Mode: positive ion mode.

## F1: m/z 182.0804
m/z 91.0529 (100) C7H7+ benzyl/tropylium
m/z 92.0568 (11)
m/z 95.0487 (50) C6H7O+ from *c1ccc(O)cc1
m/z 96.0644 (9)
m/z 107.0493 (26) C7H7O+ hydroxybenzyl
m/z 118.0636 (12) C8H8N+ (loss of CH2O2 + H2O)
m/z 119.0480 (53) C8H7O+ (loss of CH5NO2)
m/z 120.0507 (10)
m/z 123.0430 (52) C7H7O2+ (loss of C2H5NO)
m/z 136.0752 (58) C8H10NO+ tyrosine immonium
m/z 137.0764 (6)
m/z 139.0857 (19)
m/z 140.0938 (46)
m/z 141.1031 (7)
Likely Tyrosine, NC(Cc1ccc(O)cc1)C(=O)O (C9H11NO3, [M+H]+). Likely class: Carboxylic acids and derivatives. RT 21 s.
Chance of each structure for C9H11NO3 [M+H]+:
Tyrosine, NC(Cc1ccc(O)cc1)C(=O)O (0.89)
none of these (0.11)

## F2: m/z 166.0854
m/z 77.0384 (2)
m/z 91.0538 (9) C7H7+ (loss of C2H5NO2)
m/z 93.0704 (5) C7H9+ (loss of C2H3NO2)
m/z 102.0447 (3)
m/z 103.0536 (100) C8H7+ (loss of CH5NO2)
m/z 104.0569 (11)
m/z 118.0632 (2)
m/z 119.0726 (2)
m/z 120.0799 (83) C8H10N+ (loss of CH2O2)
m/z 121.0832 (11)
Tentatively Phenylalanine, NC(Cc1ccccc1)C(=O)O (C9H11NO2, [M+H]+). RT 29 s.
Chance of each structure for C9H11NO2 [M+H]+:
Phenylalanine, NC(Cc1ccccc1)C(=O)O (0.68)
none of these (0.32)

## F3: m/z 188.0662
m/z 81.0442 (4) C4H5N2+
m/z 96.0319 (5)
m/z 123.0522 (14)
m/z 126.0294 (100) C4H4N3O2+ (loss of C2H6O2)
m/z 144.0380 (14)
m/z 145.0430 (4)
m/z 174.0879 (3)
Ion formula probably C6H10N3O4+. A better scan would help confirm this. RT 29 s.
Chance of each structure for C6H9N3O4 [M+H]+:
Hydroxymetronidazole, O=[N+]([O-])c1cnc(CO)n1CCO (0.43)
none of these (0.57)

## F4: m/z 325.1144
m/z 98.0448 (3)
m/z 98.9746 (3)
m/z 128.0444 (98)
m/z 129.0472 (6)
m/z 152.0711 (3)
m/z 172.0718 (100) C9H11NNaO+
m/z 173.0762 (7)
m/z 174.0522 (10) C8H9NNaO2+
m/z 178.1032 (2)
m/z 190.0159 (3)
m/z 195.8999 (3)
m/z 226.0425 (4)
m/z 279.1690 (3)
Ion formula probably C16H18N2NaO4+. A better scan would help confirm this. RT 44 s.
Chance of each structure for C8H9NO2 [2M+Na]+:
Acetaminophen, CC(=O)Nc1ccc(O)cc1 (0.30)
3-Acetamidophenol, CC(=O)Nc1cccc(O)c1 (0.03)
none of these (0.67)

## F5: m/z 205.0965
m/z 91.0537 (7) C7H7+
m/z 115.0544 (24) C9H7+ (loss of C2H6N2O2)
m/z 117.0571 (17)
m/z 118.0640 (100) C8H8N+ from *c1c[nH]c2ccccc12
m/z 119.0682 (8)
m/z 130.0642 (17) C9H8N+ indolylmethyl (quinolinium)
m/z 132.0799 (24) C9H10N+ from *Cc1c[nH]c2ccccc12
m/z 142.0644 (24) C10H8N+ (loss of CH5NO2)
m/z 143.0723 (55)
m/z 144.0795 (35) C10H10N+ (loss of CH3NO2)
m/z 146.0597 (59) C9H8NO+ (loss of C2H5NO)
m/z 159.0902 (10) C10H11N2+ tryptophan immonium
m/z 170.0598 (19) C11H8NO+ (loss of H2O + NH3)
m/z 188.0686 (7) C11H10NO2+ (loss of NH3)
Likely Tryptophan, NC(Cc1c[nH]c2ccccc12)C(=O)O (C11H12N2O2, [M+H]+). RT 50 s.
Chance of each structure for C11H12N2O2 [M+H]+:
Tryptophan, NC(Cc1c[nH]c2ccccc12)C(=O)O (0.72)
none of these (0.28)

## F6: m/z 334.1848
m/z 95.0857 (11) C7H11+
m/z 137.0964 (9) C9H13O+
m/z 138.1265 (21) C9H16N+
m/z 154.1225 (45) C9H16NO+
m/z 166.1226 (100) C10H16NO+
m/z 167.1256 (10)
m/z 178.1226 (9) C11H16NO+
m/z 196.1330 (44) C11H18NO2+
m/z 262.1430 (62) C15H20NO3+ (loss of H8O4)
m/z 263.1448 (9)
m/z 280.1542 (23) C15H22NO4+ (loss of 3 H2O)
m/z 298.1636 (21) C15H24NO5+ (loss of 2 H2O)
m/z 316.1747 (89) C15H26NO6+ (loss of H2O)
m/z 317.1785 (18)
C15H28NO7+; most likely C15H27NO7 as [M+H]+. No structure assigned. RT 60 s.

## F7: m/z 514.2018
m/z 91.0544 (14) C7H7+ benzyl/tropylium
m/z 114.0538 (5) C5H8NO2+
m/z 132.0648 (38) C5H10NO3+
m/z 160.0602 (100) C6H10NO4+ from *CCN(CC(=O)O)CC(=O)O
m/z 161.0637 (6)
m/z 188.0536 (2)
m/z 250.1022 (2)
m/z 252.1223 (4) C13H18NO4+
m/z 261.1073 (30) C10H17N2O6+ from *CCN(CCN(CC(=O)O)CC(=O)O)CC(=O)O
m/z 262.1121 (5)
m/z 280.1174 (33) C14H18NO5+ from *CCN(CC(=O)O)C(COCc1ccccc1)C(=O)O
m/z 281.1216 (3)
m/z 514.2018 (2) C22H32N3O11+ precursor
Likely O=C(O)CN(CCN(CC(=O)O)CC(=O)O)CCN(CC(=O)O)C(COCc1ccccc1)C(=O)O (C22H31N3O11, [M+H]+). RT 161 s.
Chance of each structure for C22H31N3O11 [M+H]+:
O=C(O)CN(CCN(CC(=O)O)CC(=O)O)CCN(CC(=O)O)C(COCc1ccccc1)C(=O)O (0.73)
none of these (0.27)

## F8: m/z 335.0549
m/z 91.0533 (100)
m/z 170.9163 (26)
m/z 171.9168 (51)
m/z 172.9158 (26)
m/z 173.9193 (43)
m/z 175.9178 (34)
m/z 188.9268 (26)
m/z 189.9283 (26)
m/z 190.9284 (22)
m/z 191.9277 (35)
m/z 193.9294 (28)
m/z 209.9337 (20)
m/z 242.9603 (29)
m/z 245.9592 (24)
Likely inorganic or metal-containing ion. RT 162 s.

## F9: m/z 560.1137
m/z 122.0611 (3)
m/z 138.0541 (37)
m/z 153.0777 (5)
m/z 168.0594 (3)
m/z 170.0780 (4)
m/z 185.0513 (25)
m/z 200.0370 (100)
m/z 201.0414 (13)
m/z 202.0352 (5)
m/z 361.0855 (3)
C22H24F2N3O10S+; most likely C22H23F2N3O10S as [M+H]+. No structure assigned. RT 180 s.
Chance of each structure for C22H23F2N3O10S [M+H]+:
COc1ccnc(CS(=O)c2nc3ccc(OC(F)F)cc3n2C2OC(C(=O)O)C(O)C(O)C2O)c1OC (in silico) (0.17)
none of these (0.83)

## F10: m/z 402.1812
m/z 202.0656 (3)
m/z 229.0773 (23) C13H10FN2O+
m/z 230.0775 (4)
m/z 257.1080 (73)
m/z 258.1105 (10)
m/z 285.1263 (36)
m/z 286.0965 (6)
m/z 286.1244 (4)
m/z 300.1493 (100)
m/z 301.1530 (16)
m/z 344.1409 (44) C18H19FN3O3+ (loss of C3H6O)
m/z 345.1413 (8)
m/z 384.1759 (6)
m/z 402.1804 (28) C21H25FN3O4+ precursor
C21H25FN3O4+; most likely C21H24FN3O4 as [M+H]+. No structure assigned. Likely class: Quinolines and derivatives. RT 191 s.
Chance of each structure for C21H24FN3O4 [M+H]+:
CC(=O)CCN1CCN(c2cc3c(cc2F)c(=O)c(C(=O)O)cn3C2CC2)CC1 (0.46)
none of these (0.54)

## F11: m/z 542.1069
m/z 108.0451 (3)
m/z 184.0429 (3)
m/z 217.0232 (18)
m/z 330.0539 (5)
m/z 348.0621 (6)
m/z 366.0710 (100) C16H14F2N3O3S+
m/z 367.0737 (18)
m/z 368.0811 (7)
m/z 542.0990 (2) C22H22F2N3O9S+ precursor
Ion formula probably C22H22F2N3O9S+. Another ion of the same compound would help confirm this. RT 192 s.

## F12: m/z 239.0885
m/z 91.0543 (17) C7H7+
m/z 119.0507 (9) C8H7O+
m/z 119.0853 (15) C9H11+
m/z 133.0625 (11)
m/z 147.0412 (23)
m/z 147.0799 (24) C10H11O+ (loss of C2H4O4)
m/z 151.0398 (9) C8H7O3+ (loss of C4H8O2)
m/z 161.0596 (14) C10H9O2+ (loss of C2H6O3)
m/z 165.0538 (76) C9H9O3+ (loss of C3H6O2)
m/z 175.0718 (9)
m/z 178.0588 (13)
m/z 179.0683 (75) C10H11O3+ (loss of C2H4O2)
m/z 193.0857 (100) C11H13O3+ (loss of CH2O2)
m/z 194.0886 (20)
C12H15O5+; most likely C12H14O5 as [M+H]+. No structure assigned. RT 196 s.
Chance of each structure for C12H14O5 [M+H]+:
3-carboxy-4-methyl-5-propylene-2-furanpropanoic acid, CC=Cc1oc(CCC(=O)O)c(C(=O)O)c1C (0.40)
3,4-dimethyl-5-carboxyethyl-2-furanacrylic acid, Cc1c(C=CC(=O)O)oc(CCC(=O)O)c1C (0.05)
none of these (0.55)

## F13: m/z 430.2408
m/z 99.0445 (4) C5H7O2+
m/z 102.0904 (7) C5H12NO+
m/z 115.0392 (14) C5H7O3+ from *C(=O)CCC(=O)OC
m/z 123.1151 (15) C9H15+
m/z 124.1184 (3)
m/z 128.1131 (2)
m/z 159.0654 (39) C7H11O4+ from *CCOC(=O)CCC(=O)OC
m/z 160.0673 (6)
m/z 216.0844 (4) C9H14NO5+
m/z 216.1225 (100) C10H18NO4+
m/z 217.1230 (14)
m/z 242.1464 (3)
m/z 430.2440 (7) C21H36NO8+ precursor
Likely COC(=O)CCC(=O)OCCN1C(C)(C)CC(OC(=O)CCC(=O)OC)CC1(C)C (C21H35NO8, [M+H]+). Likely class: Carboxylic acids and derivatives. RT 201 s.
Chance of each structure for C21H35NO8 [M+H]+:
COC(=O)CCC(=O)OCCN1C(C)(C)CC(OC(=O)CCC(=O)OC)CC1(C)C (0.78)
none of these (0.22)

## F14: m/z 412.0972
m/z 121.0975 (3)
m/z 231.0553 (7)
m/z 272.1204 (4)
m/z 314.1328 (31) C17H17FN3O2+ (loss of H2O4S)
m/z 315.1355 (6)
m/z 319.1423 (3)
m/z 332.1386 (100) C17H19FN3O3+ from *N1CCN(c2cc3c(cc2F)c(=O)c(C(=O)O)cn3C2CC2)CC1
m/z 333.1472 (14)
m/z 334.1482 (4)
m/z 337.3478 (3)
Likely sulfociprofloxacin, O=C(O)c1cn(C2CC2)c2cc(N3CCN(S(=O)(=O)O)CC3)c(F)cc2c1=O (C17H18FN3O6S, [M+H]+). Likely class: Quinolines and derivatives. RT 206 s.
Chance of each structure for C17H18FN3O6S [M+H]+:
sulfociprofloxacin, O=C(O)c1cn(C2CC2)c2cc(N3CCN(S(=O)(=O)O)CC3)c(F)cc2c1=O (0.77)
none of these (0.23)

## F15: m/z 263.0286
m/z 121.0401 (9)
m/z 122.0437 (8)
m/z 133.0380 (16) C7H5N2O+
m/z 134.0472 (61)
m/z 135.0543 (16)
m/z 149.0349 (29)
m/z 150.0418 (55)
m/z 151.0463 (9)
m/z 184.0417 (36) C8H7FNO3+ (loss of CH2FNS)
m/z 185.0510 (51) C8H7F2N2O+ from *c1nc2ccc(OC(F)F)cc2[nH]1
m/z 199.0306 (17) C8H5F2N2O2+ (loss of CH4OS)
m/z 200.0351 (33)
m/z 213.0319 (21) C8H9N2O3S+ (loss of CF2)
m/z 263.0280 (100) C9H9F2N2O3S+ precursor
Likely 6-(difluoromethoxy)-2-methylsulfonyl-1H-benzimidazole, CS(=O)(=O)c1nc2ccc(OC(F)F)cc2[nH]1 (C9H8F2N2O3S, [M+H]+). Likely class: Benzimidazoles. RT 221 s.
Chance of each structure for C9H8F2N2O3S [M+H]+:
6-(difluoromethoxy)-2-methylsulfonyl-1H-benzimidazole, CS(=O)(=O)c1nc2ccc(OC(F)F)cc2[nH]1 (0.76)
none of these (0.24)

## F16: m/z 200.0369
m/z 110.0049 (70) C5H4NS+ (loss of C3H6O3)
m/z 110.0583 (23) C6H8NO+ (loss of C2H2O2S)
m/z 111.0132 (17)
m/z 136.0366 (18)
m/z 138.0011 (61) C6H4NOS+ (loss of C2H6O2)
m/z 138.0542 (28) C7H8NO2+ (loss of CH2OS)
m/z 139.0087 (27)
m/z 153.9929 (50)
m/z 156.0111 (35) C6H6NO2S+ (loss of C2H4O)
m/z 167.0030 (100)
m/z 168.0098 (51) C7H6NO2S+ (loss of CH4O)
m/z 168.0653 (19) C8H10NO3+ (loss of S)
m/z 182.0271 (18) C8H8NO2S+ (loss of H2O)
m/z 200.0363 (32) C8H10NO3S+ precursor
C8H10NO3S+; most likely C8H9NO3S as [M+H]+. No structure assigned. RT 226 s.

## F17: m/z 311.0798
m/z 92.0489 (10) C6H6N+ from *c1ccc(N)cc1
m/z 108.0439 (42) C6H6NO+
m/z 127.0484 (4) C5H7N2O2+
m/z 141.0528 (5)
m/z 154.0603 (13) C6H8N3O2+ from *Nc1cc(OC)nc(OC)n1
m/z 155.0687 (6)
m/z 156.0112 (30) C6H6NO2S+ from *S(=O)(=O)c1ccc(N)cc1
m/z 156.0762 (100) C6H10N3O2+ from *Nc1cc(OC)nc(OC)n1
m/z 157.0786 (8)
m/z 173.0579 (13)
m/z 218.0225 (8) C6H8N3O4S+ from *S(=O)(=O)Nc1cc(OC)nc(OC)n1
m/z 230.0795 (6)
m/z 245.1028 (11) C12H13N4O2+ (loss of H2O2S)
m/z 311.0811 (9) C12H15N4O4S+ precursor
Likely Sulfadimethoxine, COc1cc(NS(=O)(=O)c2ccc(N)cc2)nc(OC)n1 (C12H14N4O4S, [M+H]+). Likely class: Benzene and substituted derivatives. A better scan would help confirm this. RT 229 s.
Chance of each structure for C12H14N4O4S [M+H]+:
Sulfadimethoxine, COc1cc(NS(=O)(=O)c2ccc(N)cc2)nc(OC)n1 (0.73)
sulphamoprine, COc1cc(OC)nc(NS(=O)(=O)c2ccc(N)cc2)n1 (0.08)
Sulfadoxine, COc1ncnc(NS(=O)(=O)c2ccc(N)cc2)c1OC (0.05)
none of these (0.14)

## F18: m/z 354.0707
m/z 108.0436 (28)
m/z 110.0606 (33)
m/z 121.0528 (9)
m/z 124.0358 (7)
m/z 126.0539 (73) C6H8NO2+
m/z 136.0459 (9)
m/z 138.0542 (37)
m/z 140.0160 (6)
m/z 170.0266 (100)
m/z 185.0492 (51) C11H6FN2+
m/z 186.0541 (7)
m/z 306.0677 (7) C14H10F2N3O3+ (loss of CH4S)
m/z 321.0909 (13)
m/z 354.0704 (27) C15H14F2N3O3S+ precursor
C15H14F2N3O3S+; most likely C15H13F2N3O3S as [M+H]+. No structure assigned. RT 231 s.
Chance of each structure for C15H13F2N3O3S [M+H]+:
4'-O-Demethyl pantoprazole sulfide, COc1c(CSc2nc3ccc(OC(F)F)cc3[nH]2)[nH]ccc1=O (0.11)
none of these (0.89)

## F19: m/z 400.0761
m/z 92.0492 (55)
m/z 122.0589 (55) C7H8NO+
m/z 138.0538 (77) C7H8NO2+ from *c1nccc(OC)c1OC
m/z 152.0701 (100)
m/z 168.0652 (80)
m/z 170.0809 (13)
m/z 185.0513 (82)
m/z 198.0592 (13)
m/z 274.0780 (18)
m/z 303.0807 (35)
m/z 304.0885 (26)
m/z 321.0912 (21)
m/z 336.1138 (46) C16H16F2N3O3+ (loss of O2S)
m/z 400.0762 (26) C16H16F2N3O5S+ precursor
Likely COc1ccnc(CS(=O)(=O)c2nc3ccc(OC(F)F)cc3[nH]2)c1OC (C16H15F2N3O5S, [M+H]+). Likely class: Benzimidazoles. RT 248 s.
Chance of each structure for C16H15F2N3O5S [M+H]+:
COc1ccnc(CS(=O)(=O)c2nc3ccc(OC(F)F)cc3[nH]2)c1OC (0.80)
none of these (0.20)

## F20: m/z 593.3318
m/z 343.1648 (100)
m/z 344.1711 (78)
m/z 345.1758 (16)
m/z 466.2298 (5) C26H32N3O5+
m/z 467.2404 (4)
m/z 468.2487 (13)
m/z 469.2523 (9)
m/z 470.2581 (3)
m/z 591.3176 (8)
m/z 593.3321 (11) C33H45N4O6+ precursor
C33H45N4O6+; most likely C33H44N4O6 as [M+H]+. No structure assigned. Likely class: Tetrapyrroles and derivatives. RT 249 s.
Chance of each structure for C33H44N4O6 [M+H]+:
CCC1=C(C)C(=O)NC1CC1=NC(=Cc2[nH]c(CC3NC(=O)C(CC)C3C)c(C)c2CCC(=O)O)C(CCC(=O)O)=C1C (in silico) (0.12)
CCC=C(C)C(Cc1[nH]c(C=C2N=C(CC3NC(=O)C(C)=C3CC)C(C)=C2CCC(=O)O)c(CCC(=O)O)c1C)NC=O (0.04)
none of these (0.84)

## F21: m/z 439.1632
m/z 169.0542 (15) C8H10ClN2+
m/z 180.0810 (18) C13H10N+
m/z 181.0862 (4)
m/z 190.0640 (10)
m/z 192.0774 (16)
m/z 205.0734 (8)
m/z 206.0853 (19)
m/z 207.0905 (100)
m/z 208.0918 (20)
m/z 235.0959 (11)
m/z 258.1049 (10)
m/z 259.0927 (4)
m/z 324.1424 (4) C17H18N5O2+
m/z 339.1633 (4)
Tentatively CC(O)CCc1nc(Cl)c(CO)n1Cc1ccc(-c2ccccc2-c2nn[nH]n2)cc1 or a related isomer (C22H23ClN6O2, [M+H]+). RT 263 s.
Chance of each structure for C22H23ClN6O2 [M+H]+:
CC(O)CCc1nc(Cl)c(CO)n1Cc1ccc(-c2ccccc2-c2nn[nH]n2)cc1 (0.41)
CCCC(O)c1nc(Cl)c(CO)n1Cc1ccc(-c2ccccc2-c2nn[nH]n2)cc1 (0.06)
none of these (0.53)

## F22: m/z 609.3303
m/z 124.0766 (7) C7H10NO+
m/z 164.0707 (3)
m/z 180.0623 (2)
m/z 180.1012 (100) C10H14NO2+
m/z 181.1037 (17)
m/z 182.0812 (3)
m/z 255.2080 (4)
m/z 301.1535 (7)
m/z 303.1687 (36)
m/z 304.1725 (7)
m/z 357.1818 (8)
m/z 358.1855 (17) C17H28NO7+
m/z 359.1966 (5)
m/z 482.2559 (3)
C33H45N4O7+; most likely C33H44N4O7 as [M+H]+. No structure assigned. Likely class: Tetrapyrroles and derivatives. RT 266 s.
Chance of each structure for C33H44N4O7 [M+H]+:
CCC1=C(C)C(Cc2[nH]c(Cc3[nH]c(CC4NC(=O)C(C)=C4CCO)c(C)c3CCC(=O)O)c(CCC(=O)O)c2C)NC1=O (0.30)
CC=C1C(=O)NC(Cc2[nH]c(Cc3[nH]c(=CC4NC(=O)C(C)C4CC)c(=CO)c3CCC(=O)O)c(CCC(=O)O)c2C)C1C (0.04)
CCC1C(=O)NC(Cc2[nH]c(Cc3[nH]c(C=C4NC(=O)C(C)C4CC)c(C)c3CCC(=O)O)c(CCC(=O)O)c2C)C1=CO (0.04)
none of these (0.62)

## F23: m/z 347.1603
m/z 180.1004 (14) C10H14NO2+
m/z 210.0909 (11) C14H12NO+
m/z 213.1026 (9) C13H13N2O+
m/z 227.0873 (8)
m/z 227.1188 (33) C14H15N2O+
m/z 238.0842 (11) C15H12NO2+
m/z 240.0921 (13)
m/z 241.0969 (45) C14H13N2O2+
m/z 242.1019 (7)
m/z 243.1524 (7)
m/z 255.1131 (100) C15H15N2O2+ (loss of C3H8O3)
m/z 256.1121 (19)
m/z 283.1079 (28) C16H15N2O3+ (loss of C2H8O2)
m/z 284.1114 (7)
Ion formula probably C18H23N2O5+. RT 266 s.

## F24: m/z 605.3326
m/z 180.1026 (11) C10H14NO2+
m/z 303.1682 (3)
m/z 357.1799 (100)
m/z 358.1840 (29)
m/z 359.1883 (3)
m/z 480.2490 (4)
m/z 481.2485 (4)
m/z 482.2596 (3)
m/z 605.3295 (7) C34H45N4O6+ precursor
C34H45N4O6+; most likely C34H44N4O6 as [M+H]+. No structure assigned. Likely class: Tetrapyrroles and derivatives. RT 267 s.
Chance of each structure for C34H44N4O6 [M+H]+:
C=CC1=C(C)C(Cc2[nH]c(CC3N=C(CC4NC(=O)C(C)C4=CC)C(C)=C3CCC(=O)O)c(CCC(=O)OC)c2C)NC1=O (0.14)
none of these (0.86)

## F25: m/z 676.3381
m/z 126.0216 (83) C2H8NO3S+
m/z 149.1324 (11) C11H17+
m/z 192.1039 (12) C8H18NO2S+
m/z 208.0638 (11) C7H14NO4S+
m/z 321.2540 (12) C24H33+
m/z 339.2661 (47) C24H35O+
m/z 340.2682 (10)
m/z 452.2812 (34)
m/z 464.2283 (10)
m/z 464.2811 (100)
m/z 465.2837 (37)
m/z 466.2750 (13)
m/z 482.2946 (61)
m/z 483.2944 (22)
C32H54NO12S+; most likely C32H53NO12S as [M+H]+. No structure assigned. Likely class: Steroids and steroid derivatives. RT 273 s.
Chance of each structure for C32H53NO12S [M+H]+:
CC(CCC(=O)NCCS(=O)(=O)O)C1CCC2C3CCC4CC(OC5OC(C(=O)O)C(O)C(O)C5O)CCC4(CO)C3CCC12C (in silico) (0.05)
CC(CCC(=O)NCCS(=O)(=O)O)C1CCC2C3C(OC4OC(C(=O)O)C(O)C(O)C4O)CC4CC(O)CCC4(C)C3CCC12C (in silico) (0.04)
CC(CCC(=O)NCCS(=O)(=O)O)C1CCC2C3CC(O)C4CC(OC5OC(C(=O)O)C(O)C(O)C5O)CCC4(C)C3CCC12C (0.03)
none of these (0.88)

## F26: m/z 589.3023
m/z 299.1415 (19)
m/z 346.1907 (15) C22H24N3O+
m/z 347.1877 (8)
m/z 348.2068 (24) C22H26N3O+
m/z 392.1952 (18) C23H26N3O3+
m/z 405.2062 (12) C26H29O4+
m/z 406.2108 (14) C24H28N3O3+
m/z 421.2328 (13)
m/z 422.2442 (7)
m/z 464.2162 (100)
m/z 465.2218 (70)
m/z 466.2290 (62) C26H32N3O5+
m/z 467.2369 (21)
m/z 589.3094 (11)
C33H41N4O6+; most likely C33H40N4O6 as [M+H]+. No structure assigned. Likely class: Tetrapyrroles and derivatives. RT 278 s.
Chance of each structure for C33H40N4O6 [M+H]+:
CC=C1C(=CC2=NC(=Cc3[nH]c(CC4NC(=O)C(CC)=C4C)c(C)c3CCC(=O)O)C(CCC(=O)O)=C2C)NC(=O)C1C (in silico) (0.13)
none of these (0.87)

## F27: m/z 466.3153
m/z 158.0816 (37) C7H12NO3+ from *C(C)CCC(=O)NCC(=O)O
m/z 159.1158 (18) C12H15+
m/z 199.1474 (39) C15H19+
m/z 209.1333 (45) C16H17+
m/z 211.1453 (21) C16H19+
m/z 213.1606 (35)
m/z 225.1594 (16)
m/z 227.1439 (57) C16H19O+
m/z 227.1776 (22) C17H23+
m/z 319.2405 (59) C24H31+
m/z 320.2469 (18)
m/z 337.2505 (100) C24H33O+
m/z 412.2831 (97) C26H38NO3+ (loss of 3 H2O)
m/z 413.2913 (33) C23H41O6+ (loss of C3H3N)
Likely glycocholic acid, CC(CCC(=O)NCC(=O)O)C1CCC2C3C(O)CC4CC(O)CCC4(C)C3CC(O)C12C (C26H43NO6, [M+H]+). A better scan would help confirm this. RT 286 s.
Chance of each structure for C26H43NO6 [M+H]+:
glycocholic acid, CC(CCC(=O)NCC(=O)O)C1CCC2C3C(O)CC4CC(O)CCC4(C)C3CC(O)C12C (0.78)
none of these (0.22)

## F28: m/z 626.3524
m/z 141.0181 (10) C6H5O4+
m/z 158.0808 (11) C7H12NO3+
m/z 215.1782 (10) C16H23+
m/z 321.2572 (25) C24H33+
m/z 339.2642 (39) C24H35O+
m/z 340.2722 (15)
m/z 357.2771 (10) C24H37O2+
m/z 414.2981 (93) C26H40NO3+
m/z 415.3032 (25)
m/z 432.3096 (52) C26H42NO4+
m/z 433.3154 (20)
m/z 541.0096 (11)
m/z 623.0320 (100)
m/z 624.0357 (42)
C32H52NO11+; most likely C32H51NO11 as [M+H]+. No structure assigned. Likely class: Steroids and steroid derivatives. RT 292 s.
Chance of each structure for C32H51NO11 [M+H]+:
Glycochenodeoxycholic acid 3-glucuronide, CC(CCC(=O)NCC(=O)O)C1CCC2C3C(O)CC4CC(OC5OC(C(=O)O)C(O)C(O)C5O)CCC4(C)C3CCC12C (0.23)
CC(CCC(=O)NCC(=O)O)C1CCC2C3CCC4CC(OC5OC(C(=O)O)C(O)C(O)C5O)CCC4(C)C3CC(O)C12C (in silico) (0.08)
none of these (0.69)

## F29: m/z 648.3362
m/z 134.0956 (8)
m/z 166.0834 (10) C7H13NNaO2+
m/z 192.1007 (19)
m/z 218.1221 (8)
m/z 234.1118 (100)
m/z 235.1149 (11)
m/z 236.1272 (41)
m/z 299.1456 (7)
m/z 359.1991 (23) C16H32NaO7+
m/z 361.2110 (18) C23H30NaO2+
m/z 399.1966 (11)
m/z 472.3048 (68)
m/z 473.3107 (12)
m/z 648.3457 (22)
C32H51NNaO11+; most likely C32H51NO11 as [M+Na]+. No structure assigned. Likely class: Steroids and steroid derivatives. A better scan would help confirm this. RT 292 s.
Chance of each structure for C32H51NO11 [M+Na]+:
Glycochenodeoxycholic acid 3-glucuronide, CC(CCC(=O)NCC(=O)O)C1CCC2C3C(O)CC4CC(OC5OC(C(=O)O)C(O)C(O)C5O)CCC4(C)C3CCC12C (0.12)
CC(CCC(=O)NCC(=O)O)C1CCC2C3CCC4CC(OC5OC(C(=O)O)C(O)C(O)C5O)CCC4(C)C3CC(O)C12C (in silico) (0.09)
none of these (0.79)

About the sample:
Sample origin: Homo sapiens
Acquired on: maXis
Material: plasma
Project: S aureus infection biomarkers
MassIVE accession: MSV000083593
